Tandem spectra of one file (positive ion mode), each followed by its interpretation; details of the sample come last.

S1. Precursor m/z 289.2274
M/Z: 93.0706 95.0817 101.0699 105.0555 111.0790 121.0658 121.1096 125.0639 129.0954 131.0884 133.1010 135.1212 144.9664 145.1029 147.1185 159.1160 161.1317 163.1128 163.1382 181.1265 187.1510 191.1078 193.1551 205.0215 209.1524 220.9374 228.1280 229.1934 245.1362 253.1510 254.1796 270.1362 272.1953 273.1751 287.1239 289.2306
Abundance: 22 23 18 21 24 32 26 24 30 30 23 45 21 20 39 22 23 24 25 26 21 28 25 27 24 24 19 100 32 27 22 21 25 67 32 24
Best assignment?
Low-mass fragments fit 133.1010 C10H13+, 101.0699 C4H9N2O+, 93.0706 C7H9+. Formula: undetermined. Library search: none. RT 4.5 min.

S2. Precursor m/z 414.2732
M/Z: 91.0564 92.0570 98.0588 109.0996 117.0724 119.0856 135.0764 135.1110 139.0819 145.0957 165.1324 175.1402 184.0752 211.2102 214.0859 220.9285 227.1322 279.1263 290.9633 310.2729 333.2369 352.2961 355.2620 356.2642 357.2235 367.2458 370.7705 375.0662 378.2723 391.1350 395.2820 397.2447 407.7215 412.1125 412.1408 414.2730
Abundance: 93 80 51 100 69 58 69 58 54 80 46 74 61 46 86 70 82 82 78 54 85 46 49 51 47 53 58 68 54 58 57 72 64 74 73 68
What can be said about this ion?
Mass differences fit NH3 to 397.2447. Low-mass fragments fit 145.0957 C6H13N2O2+, 119.0856 C9H11+. Formula: undetermined. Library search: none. RT 5.5 min.

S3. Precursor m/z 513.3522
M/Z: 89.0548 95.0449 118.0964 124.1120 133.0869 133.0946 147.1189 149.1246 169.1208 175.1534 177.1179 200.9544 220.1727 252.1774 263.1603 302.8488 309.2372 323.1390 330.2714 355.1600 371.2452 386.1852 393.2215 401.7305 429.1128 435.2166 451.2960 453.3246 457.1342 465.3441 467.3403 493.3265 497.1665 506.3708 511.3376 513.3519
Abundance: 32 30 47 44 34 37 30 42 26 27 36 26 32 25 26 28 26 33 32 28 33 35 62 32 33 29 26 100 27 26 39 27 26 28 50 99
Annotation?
Low-mass fragments fit 124.1120 C8H14N+, 118.0964 C4H12N3O+. Formula: undetermined. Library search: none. RT 6.6 min.

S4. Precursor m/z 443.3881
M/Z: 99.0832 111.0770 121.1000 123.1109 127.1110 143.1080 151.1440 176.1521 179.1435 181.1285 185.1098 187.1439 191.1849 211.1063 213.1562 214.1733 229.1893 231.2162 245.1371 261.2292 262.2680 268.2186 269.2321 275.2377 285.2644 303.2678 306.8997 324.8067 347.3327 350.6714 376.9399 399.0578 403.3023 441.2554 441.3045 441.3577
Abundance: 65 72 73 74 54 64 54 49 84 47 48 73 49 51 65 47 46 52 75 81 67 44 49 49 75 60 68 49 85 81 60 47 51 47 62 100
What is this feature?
Ion formula probably C30H51O2+. Much of the strong signal is not assigned to this ion. RT 8.4 min.

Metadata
Source: Homo sapiens
Mass spectrometer: maXis
Study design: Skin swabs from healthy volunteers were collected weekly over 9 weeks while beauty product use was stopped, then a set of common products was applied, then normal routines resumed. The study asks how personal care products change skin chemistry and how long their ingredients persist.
Sample: time: week 9; treatment: personal products resumed; method: C18 positive ESI, maXis Q-TOF; clinical group: healthy; material: skin swab, Arm
Study: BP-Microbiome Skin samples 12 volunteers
